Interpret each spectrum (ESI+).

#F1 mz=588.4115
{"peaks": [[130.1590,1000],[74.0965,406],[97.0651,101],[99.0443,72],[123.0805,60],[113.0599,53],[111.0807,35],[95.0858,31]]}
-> Tentative formulas, best first: C31H58NO9+ 0.41. By mass alone: 130.1590 C8H20N+, 74.0965 C4H12N+. Elutes at 7.6 min.

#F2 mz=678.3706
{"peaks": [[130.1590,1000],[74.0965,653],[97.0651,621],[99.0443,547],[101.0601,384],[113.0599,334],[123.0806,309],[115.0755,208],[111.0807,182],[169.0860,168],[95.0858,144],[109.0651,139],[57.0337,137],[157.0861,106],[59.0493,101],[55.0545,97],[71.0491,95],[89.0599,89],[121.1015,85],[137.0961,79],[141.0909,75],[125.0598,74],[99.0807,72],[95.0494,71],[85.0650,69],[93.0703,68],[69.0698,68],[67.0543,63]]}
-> Tentative formulas, best first: C32H56NO14+ 0.27. By mass alone: 130.1590 C8H20N+, 121.1015 C9H13+, 95.0858 C7H11+, 93.0703 C7H9+, 89.0599 C4H9O2+, 74.0965 C4H12N+, 69.0698 C5H9+, 67.0543 C5H7+, 59.0493 C3H7O+, 57.0337 C3H5O+, 55.0545 C4H7+. Elutes at 7.6 min.

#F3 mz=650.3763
{"peaks": [[99.0444,1000,"C5H7O2+"],[97.0651,745,"C6H9O+"],[74.0965,738],[130.1591,452],[113.0600,292,"C6H9O2+"],[123.0806,262],[101.0602,216,"C5H9O2+"],[157.0861,213,"C8H13O3+"],[115.0756,204,"C6H11O2+"],[111.0807,185,"C7H11O+"],[95.0858,153,"C7H11+"],[55.0545,150,"C4H7+"],[57.0338,123,"C3H5O+"],[59.0494,104,"C3H7O+"],[71.0492,98,"C4H7O+"],[69.0699,93,"C5H9+"],[73.0650,82,"C4H9O+"],[131.0704,74,"C6H11O3+"],[99.0808,74,"C6H11O+"],[141.0910,72,"C8H13O2+"],[109.0651,71,"C7H9O+"],[137.0959,71,"C9H13O+"],[109.1014,70,"C8H13+"],[121.1011,64,"C9H13+"],[67.0542,62,"C5H7+"],[85.0649,60,"C5H9O+"],[83.0496,58,"C5H7O+"],[95.0494,57,"C6H7O+"]]}
-> Best ion formula, uncertain: C31H56NO13+. Elutes at 7.6 min.

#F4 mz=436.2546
{"peaks": [[99.0444,1000,"C5H7O2+"],[157.0860,395,"C8H13O3+"],[97.0651,333,"C6H9O+"],[141.0909,329,"C8H13O2+"],[74.0965,239],[115.0756,168,"C6H11O2+"],[85.0649,165,"C5H9O+"],[73.0649,150,"C4H9O+"],[57.0337,136,"C3H5O+"],[101.0601,129,"C5H9O2+"],[142.0989,126],[55.0545,91,"C4H7+"],[99.0807,89,"C6H11O+"],[123.0805,89],[111.0807,85,"C7H11O+"],[59.0494,84,"C3H7O+"],[436.2540,72,"C20H38NO9+ (precursor)"],[113.0599,68,"C6H9O2+"],[71.0492,66,"C4H7O+"],[69.0699,62,"C5H9+"],[95.0858,61,"C7H11+"],[155.1067,54,"C9H15O2+"],[83.0491,39],[130.1590,39],[248.1501,37],[69.0336,35],[109.1015,34],[75.0440,32]]}
-> The ion is C20H38NO9+. A better scan would help confirm this. Elutes at 7.7 min.

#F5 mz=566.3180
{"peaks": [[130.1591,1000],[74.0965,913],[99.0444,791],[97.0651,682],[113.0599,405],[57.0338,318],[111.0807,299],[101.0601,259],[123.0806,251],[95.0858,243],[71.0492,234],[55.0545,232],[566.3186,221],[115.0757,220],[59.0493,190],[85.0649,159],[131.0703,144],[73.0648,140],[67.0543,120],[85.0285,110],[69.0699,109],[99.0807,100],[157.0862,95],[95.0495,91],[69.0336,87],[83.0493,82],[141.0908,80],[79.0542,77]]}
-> Tentative formulas, best first: C26H48NO12+ 0.36. By mass alone: 130.1591 C8H20N+, 95.0858 C7H11+, 85.0285 C4H5O2+, 79.0542 C6H7+, 74.0965 C4H12N+, 69.0699 C5H9+, 67.0543 C5H7+, 59.0493 C3H7O+, 57.0338 C3H5O+, 55.0545 C4H7+. Elutes at 7.8 min.

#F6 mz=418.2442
{"peaks": [[99.0444,1000,"C5H7O2+"],[97.0651,676,"C6H9O+"],[141.0909,458,"C8H13O2+"],[85.0649,338,"C5H9O+"],[57.0337,241,"C3H5O+"],[74.0965,239],[142.0989,221],[115.0756,215,"C6H11O2+"],[55.0545,208,"C4H7+"],[79.0544,201,"C6H7+"],[113.0599,197,"C6H9O2+"],[123.0806,189],[67.0543,188,"C5H7+"],[101.0601,185,"C5H9O2+"],[73.0649,173,"C4H9O+"],[95.0858,173,"C7H11+"],[81.0700,168,"C6H9+"],[95.0494,141,"C6H7O+"],[93.0701,139,"C7H9+"],[111.0808,136,"C7H11O+"],[59.0494,132,"C3H7O+"],[99.0807,124,"C6H11O+"],[71.0492,120,"C4H7O+"],[69.0699,111,"C5H9+"],[109.0651,104,"C7H9O+"],[157.0861,93,"C8H13O3+"],[83.0494,87,"C5H7O+"],[91.0544,77,"C7H7+"]]}
-> Best ion formula, uncertain: C20H36NO8+. Elutes at 7.9 min.

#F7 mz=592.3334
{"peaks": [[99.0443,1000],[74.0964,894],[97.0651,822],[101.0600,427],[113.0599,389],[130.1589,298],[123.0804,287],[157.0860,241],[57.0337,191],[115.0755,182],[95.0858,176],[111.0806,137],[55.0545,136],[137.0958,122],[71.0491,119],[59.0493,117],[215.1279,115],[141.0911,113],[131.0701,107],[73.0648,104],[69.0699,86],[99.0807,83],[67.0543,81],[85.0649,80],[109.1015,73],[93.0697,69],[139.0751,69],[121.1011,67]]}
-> Tentative formulas, best first: C28H50NO12+ 0.32. By mass alone: 130.1589 C8H20N+, 121.1011 C9H13+, 109.1015 C8H13+, 95.0858 C7H11+, 93.0697 C7H9+, 74.0964 C4H12N+, 69.0699 C5H9+, 67.0543 C5H7+, 59.0493 C3H7O+, 57.0337 C3H5O+, 55.0545 C4H7+. Elutes at 8.1 min.

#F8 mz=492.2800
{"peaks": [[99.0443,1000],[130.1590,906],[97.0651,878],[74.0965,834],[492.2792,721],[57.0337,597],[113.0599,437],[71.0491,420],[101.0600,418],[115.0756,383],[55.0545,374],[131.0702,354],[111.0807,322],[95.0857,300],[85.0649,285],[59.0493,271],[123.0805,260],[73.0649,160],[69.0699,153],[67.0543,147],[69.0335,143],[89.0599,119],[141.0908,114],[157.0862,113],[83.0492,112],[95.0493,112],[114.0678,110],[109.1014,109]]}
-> Tentative formulas, best first: C23H42NO10+ 0.31; C27H42NO5S+ 0.24. By mass alone: 130.1590 C8H20N+, 109.1014 C8H13+, 95.0857 C7H11+, 89.0599 C4H9O2+, 74.0965 C4H12N+, 69.0699 C5H9+, 67.0543 C5H7+, 59.0493 C3H7O+, 57.0337 C3H5O+, 55.0545 C4H7+. Elutes at 8.1 min.

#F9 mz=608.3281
{"peaks": [[99.0443,1000,"C5H7O2+"],[97.0651,544,"C6H9O+"],[101.0601,364,"C5H9O2+"],[74.0965,305],[113.0599,303,"C6H9O2+"],[130.1591,289],[57.0337,271,"C3H5O+"],[123.0806,228],[59.0494,209,"C3H7O+"],[157.0858,177,"C8H13O3+"],[71.0492,173,"C4H7O+"],[115.0755,170,"C6H11O2+"],[111.0807,152,"C7H11O+"],[248.1495,145,"C11H22NO5+"],[55.0545,139,"C4H7+"],[141.0908,138,"C8H13O2+"],[85.0650,130,"C5H9O+"],[95.0858,122,"C7H11+"],[73.0648,115,"C4H9O+"],[131.0702,105,"C6H11O3+"],[69.0699,78,"C5H9+"],[89.0600,64,"C4H9O2+"],[608.3228,60,"C28H50NO13+ (precursor)"],[121.1010,59,"C9H13+"],[99.0807,59,"C6H11O+"],[67.0542,57,"C5H7+"],[83.0493,54,"C5H7O+"],[75.0442,52,"C3H7O2+"]]}
-> Best ion formula, uncertain: C28H50NO13+. Elutes at 8.2 min.

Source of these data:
Species named by the depositors: Cyanobacteria
Instrument: Q Exactive
Preparation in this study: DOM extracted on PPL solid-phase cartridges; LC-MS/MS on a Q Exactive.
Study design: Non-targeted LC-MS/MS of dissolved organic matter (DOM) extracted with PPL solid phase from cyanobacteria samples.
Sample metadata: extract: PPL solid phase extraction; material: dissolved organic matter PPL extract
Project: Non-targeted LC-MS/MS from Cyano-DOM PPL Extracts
